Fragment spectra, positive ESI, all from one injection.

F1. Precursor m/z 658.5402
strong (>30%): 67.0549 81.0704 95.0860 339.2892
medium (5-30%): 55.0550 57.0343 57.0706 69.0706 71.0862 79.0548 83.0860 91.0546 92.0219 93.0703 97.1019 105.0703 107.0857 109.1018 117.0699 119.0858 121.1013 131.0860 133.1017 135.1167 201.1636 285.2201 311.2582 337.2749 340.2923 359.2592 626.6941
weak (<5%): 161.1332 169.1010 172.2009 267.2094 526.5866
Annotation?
Composition C41H72NO5+; not identified further. Class: Glycerolipids. Estimated probability 1.00. Observed at 15.0 min.
Annotated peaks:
- m/z 55.0550 C4H7+
- m/z 57.0343 C3H5O+
- m/z 57.0706 C4H9+
- m/z 67.0549 C5H7+
- m/z 69.0706 C5H9+
- m/z 71.0862 C5H11+
- m/z 79.0548 C6H7+
- m/z 81.0704 C6H9+
- m/z 83.0860 C6H11+
- m/z 91.0546 C7H7+
- m/z 93.0703 C7H9+
- m/z 95.0860 C7H11+
- m/z 97.1019 C7H13+
- m/z 105.0703 C8H9+
- m/z 107.0857 C8H11+
- m/z 109.1018 C8H13+
- m/z 117.0699 C9H9+
- m/z 119.0858 C9H11+
- m/z 121.1013 C9H13+
- m/z 131.0860 C10H11+
- m/z 133.1017 C10H13+
- m/z 135.1167 C10H15+
- m/z 161.1332 C12H17+
- m/z 169.1010 C13H13+
- m/z 201.1636 C15H21+
- m/z 311.2582 C19H35O3+
- m/z 337.2749 C21H37O3+
- m/z 359.2592 C23H35O3+

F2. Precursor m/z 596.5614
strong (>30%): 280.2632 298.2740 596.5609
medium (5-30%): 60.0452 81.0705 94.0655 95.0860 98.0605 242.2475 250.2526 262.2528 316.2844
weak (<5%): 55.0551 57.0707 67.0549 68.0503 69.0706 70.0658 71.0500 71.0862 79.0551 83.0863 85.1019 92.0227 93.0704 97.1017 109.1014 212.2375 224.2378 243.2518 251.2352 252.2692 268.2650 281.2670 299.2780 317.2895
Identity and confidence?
Tentative composition C37H74NO4+. Observed at 15.0 min.

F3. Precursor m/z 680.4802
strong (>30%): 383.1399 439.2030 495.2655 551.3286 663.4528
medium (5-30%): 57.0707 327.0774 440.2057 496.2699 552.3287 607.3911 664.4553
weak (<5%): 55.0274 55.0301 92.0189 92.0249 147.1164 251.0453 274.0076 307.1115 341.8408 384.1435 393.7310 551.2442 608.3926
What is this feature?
Composition C42H67NO4P+; not identified further. Observed at 15.0 min.

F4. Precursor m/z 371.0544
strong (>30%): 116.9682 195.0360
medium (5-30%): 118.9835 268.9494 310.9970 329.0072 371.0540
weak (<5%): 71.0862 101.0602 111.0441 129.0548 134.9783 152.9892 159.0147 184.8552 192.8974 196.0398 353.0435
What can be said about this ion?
Likely metal adduct ion. Estimated probability 0.78. Observed at 15.1 min.

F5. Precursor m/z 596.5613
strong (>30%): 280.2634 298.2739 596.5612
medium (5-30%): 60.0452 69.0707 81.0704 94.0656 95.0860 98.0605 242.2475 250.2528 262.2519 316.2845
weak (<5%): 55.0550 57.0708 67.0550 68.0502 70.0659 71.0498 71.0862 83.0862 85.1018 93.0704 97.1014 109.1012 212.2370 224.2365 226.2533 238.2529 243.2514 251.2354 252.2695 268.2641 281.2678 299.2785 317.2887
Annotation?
Tentative composition C37H74NO4+. Observed at 15.1 min.

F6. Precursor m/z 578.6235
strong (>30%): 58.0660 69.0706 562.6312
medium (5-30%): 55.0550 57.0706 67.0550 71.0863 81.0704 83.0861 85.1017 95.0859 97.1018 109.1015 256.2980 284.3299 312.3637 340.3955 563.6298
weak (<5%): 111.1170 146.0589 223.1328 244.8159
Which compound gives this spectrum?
Composition C39H80NO+; not identified further. Estimated probability 0.98. Observed at 15.1 min.
Annotated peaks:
- m/z 55.0550 C4H7+
- m/z 57.0706 C4H9+
- m/z 58.0660 C3H8N+
- m/z 67.0550 C5H7+
- m/z 69.0706 C5H9+
- m/z 71.0863 C5H11+
- m/z 81.0704 C6H9+
- m/z 83.0861 C6H11+
- m/z 85.1017 C6H13+
- m/z 95.0859 C7H11+
- m/z 97.1018 C7H13+
- m/z 109.1015 C8H13+
- m/z 111.1170 C8H15+
- m/z 312.3637 C21H46N+
- m/z 340.3955 C23H50N+

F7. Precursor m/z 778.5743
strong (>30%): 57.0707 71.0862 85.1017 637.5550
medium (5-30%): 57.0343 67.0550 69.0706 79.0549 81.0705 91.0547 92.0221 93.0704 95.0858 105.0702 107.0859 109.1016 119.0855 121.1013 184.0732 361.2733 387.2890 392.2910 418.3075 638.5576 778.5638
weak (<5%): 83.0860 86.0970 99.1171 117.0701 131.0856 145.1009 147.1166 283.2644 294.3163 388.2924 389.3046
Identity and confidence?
Composition C45H81NO7P+; not identified further. Class: Glycerophospholipids. Estimated probability 0.91. Observed at 15.2 min.
Annotated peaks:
- m/z 57.0343 C3H5O+
- m/z 57.0707 C4H9+
- m/z 67.0550 C5H7+
- m/z 69.0706 C5H9+
- m/z 71.0862 C5H11+
- m/z 79.0549 C6H7+
- m/z 81.0705 C6H9+
- m/z 85.1017 C6H13+
- m/z 86.0970 C5H12N+
- m/z 91.0547 C7H7+
- m/z 93.0704 C7H9+
- m/z 95.0858 C7H11+
- m/z 105.0702 C8H9+
- m/z 107.0859 C8H11+
- m/z 109.1016 C8H13+
- m/z 117.0701 C9H9+
- m/z 119.0855 C9H11+
- m/z 121.1013 C9H13+
- m/z 131.0856 C10H11+
- m/z 145.1009 C11H13+
- m/z 184.0732 C5H15NO4P+

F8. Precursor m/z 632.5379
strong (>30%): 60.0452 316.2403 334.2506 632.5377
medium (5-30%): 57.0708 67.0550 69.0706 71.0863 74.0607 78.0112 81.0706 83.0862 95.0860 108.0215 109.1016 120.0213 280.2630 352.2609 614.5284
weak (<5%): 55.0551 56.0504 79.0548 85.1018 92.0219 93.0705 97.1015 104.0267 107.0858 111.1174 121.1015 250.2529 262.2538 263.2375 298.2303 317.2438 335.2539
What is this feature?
Losses from the precursor: H2O to 614.5284. Low-mass fragments fit 109.1016 C8H13+, 97.1015 C7H13+, 95.0860 C7H11+, 93.0705 C7H9+, 85.1018 C6H13+, 83.0862 C6H11+, 81.0706 C6H9+, 79.0548 C6H7+, 74.0607 C3H8NO+, 71.0863 C5H11+, 69.0706 C5H9+, 67.0550 C5H7+. Observed at 15.2 min.

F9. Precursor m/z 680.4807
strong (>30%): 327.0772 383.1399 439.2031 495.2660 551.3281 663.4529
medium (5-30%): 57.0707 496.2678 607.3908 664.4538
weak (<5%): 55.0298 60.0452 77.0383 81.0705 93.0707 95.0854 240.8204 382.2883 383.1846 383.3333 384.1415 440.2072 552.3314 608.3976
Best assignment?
[M+NH4]+ of C42H63O4P, probably Tris(2,4-di-tert-butylphenyl)phosphate, CC(C)(C)c1ccc(OP(=O)(Oc2ccc(C(C)(C)C)cc2C(C)(C)C)Oc2ccc(C(C)(C)C)cc2C(C)(C)C)c(C(C)(C)C)c1. Observed at 15.2 min.

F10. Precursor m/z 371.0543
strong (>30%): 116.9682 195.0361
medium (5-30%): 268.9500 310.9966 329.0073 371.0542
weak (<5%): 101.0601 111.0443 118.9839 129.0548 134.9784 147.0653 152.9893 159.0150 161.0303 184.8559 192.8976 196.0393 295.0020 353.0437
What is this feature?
Likely metal adduct ion. Estimated probability 0.78. Observed at 15.2 min.

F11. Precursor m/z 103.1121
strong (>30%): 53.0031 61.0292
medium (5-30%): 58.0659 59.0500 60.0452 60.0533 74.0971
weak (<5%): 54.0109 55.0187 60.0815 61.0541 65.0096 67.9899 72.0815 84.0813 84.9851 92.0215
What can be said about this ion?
Low-mass fragments fit 74.0971 C4H12N+, 58.0659 C3H8N+. Observed at 15.3 min.

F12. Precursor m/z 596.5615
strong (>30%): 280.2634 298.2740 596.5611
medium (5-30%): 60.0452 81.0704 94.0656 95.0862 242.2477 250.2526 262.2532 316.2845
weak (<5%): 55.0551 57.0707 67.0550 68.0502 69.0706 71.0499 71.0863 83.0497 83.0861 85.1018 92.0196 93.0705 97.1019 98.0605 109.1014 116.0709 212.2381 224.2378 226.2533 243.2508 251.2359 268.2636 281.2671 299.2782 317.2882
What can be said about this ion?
Tentative composition C37H74NO4+. Observed at 15.3 min.

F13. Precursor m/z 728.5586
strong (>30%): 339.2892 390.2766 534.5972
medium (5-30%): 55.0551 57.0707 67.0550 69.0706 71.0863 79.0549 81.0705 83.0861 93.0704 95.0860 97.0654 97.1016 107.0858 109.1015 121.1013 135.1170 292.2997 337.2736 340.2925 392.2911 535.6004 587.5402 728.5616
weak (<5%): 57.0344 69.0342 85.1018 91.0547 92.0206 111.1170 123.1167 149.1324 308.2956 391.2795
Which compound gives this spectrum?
Composition C41H79NO7P+; not identified further. Class: Glycerophospholipids. Estimated probability 1.00. Observed at 15.3 min.
Annotated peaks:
- m/z 55.0551 C4H7+
- m/z 57.0344 C3H5O+
- m/z 57.0707 C4H9+
- m/z 67.0550 C5H7+
- m/z 69.0342 C4H5O+
- m/z 69.0706 C5H9+
- m/z 71.0863 C5H11+
- m/z 79.0549 C6H7+
- m/z 81.0705 C6H9+
- m/z 83.0861 C6H11+
- m/z 93.0704 C7H9+
- m/z 95.0860 C7H11+
- m/z 97.0654 C6H9O+
- m/z 97.1016 C7H13+
- m/z 107.0858 C8H11+
- m/z 109.1015 C8H13+
- m/z 111.1170 C8H15+
- m/z 121.1013 C9H13+
- m/z 135.1170 C10H15+
- m/z 149.1324 C11H17+
- m/z 390.2766 C24H38O4+•
- m/z 534.5972 C37H76N+
- m/z 587.5402 C39H71O3+
- m/z 728.5616 C41H79NO7P+ (precursor)

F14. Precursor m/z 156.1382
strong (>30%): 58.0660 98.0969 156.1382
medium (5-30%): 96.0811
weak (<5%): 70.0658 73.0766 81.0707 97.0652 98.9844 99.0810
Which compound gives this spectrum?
[M+H]+ of C9H17NO; best candidate, uncertain: Triacetonamine, CC1(C)CC(=O)CC(C)(C)N1. Estimated probability 0.66. Observed at 15.3 min.
Annotated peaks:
- m/z 58.0660 C3H8N+
- m/z 96.0811 C6H10N+
- m/z 98.0969 C6H12N+
- m/z 156.1382 C9H18NO+ (precursor)
Candidates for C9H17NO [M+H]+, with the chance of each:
- Triacetonamine, CC1(C)CC(=O)CC(C)(C)N1 (0.66)
- none of these (0.34)

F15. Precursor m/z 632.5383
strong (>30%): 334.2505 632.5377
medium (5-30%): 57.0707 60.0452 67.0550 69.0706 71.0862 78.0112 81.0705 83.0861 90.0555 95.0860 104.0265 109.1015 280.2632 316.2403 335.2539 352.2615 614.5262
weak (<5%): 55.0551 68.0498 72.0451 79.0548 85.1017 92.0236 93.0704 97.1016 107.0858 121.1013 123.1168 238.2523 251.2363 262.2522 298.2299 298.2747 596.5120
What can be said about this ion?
Low-mass fragments fit 109.1015 C8H13+, 97.1016 C7H13+, 95.0860 C7H11+, 90.0555 C3H8NO2+, 85.1017 C6H13+, 83.0861 C6H11+, 81.0705 C6H9+, 71.0862 C5H11+, 69.0706 C5H9+, 67.0550 C5H7+. Observed at 15.3 min.

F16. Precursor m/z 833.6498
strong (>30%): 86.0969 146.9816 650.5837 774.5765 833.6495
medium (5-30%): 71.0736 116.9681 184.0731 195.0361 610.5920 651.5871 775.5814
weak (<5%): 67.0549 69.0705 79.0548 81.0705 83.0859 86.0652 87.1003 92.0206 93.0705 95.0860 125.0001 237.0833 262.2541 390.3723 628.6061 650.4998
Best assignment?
Composition C47H91N2NaO6P+; not identified further. Class: Sphingolipids. Estimated probability 0.99. Observed at 15.4 min.
Annotated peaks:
- m/z 86.0969 C5H12N+
- m/z 610.5920 C40H77NNaO+
- m/z 833.6495 C47H91N2NaO6P+ (precursor)

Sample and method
Sample origin: Homo sapiens
Mass spectrometer: Q-Exactive MS
Study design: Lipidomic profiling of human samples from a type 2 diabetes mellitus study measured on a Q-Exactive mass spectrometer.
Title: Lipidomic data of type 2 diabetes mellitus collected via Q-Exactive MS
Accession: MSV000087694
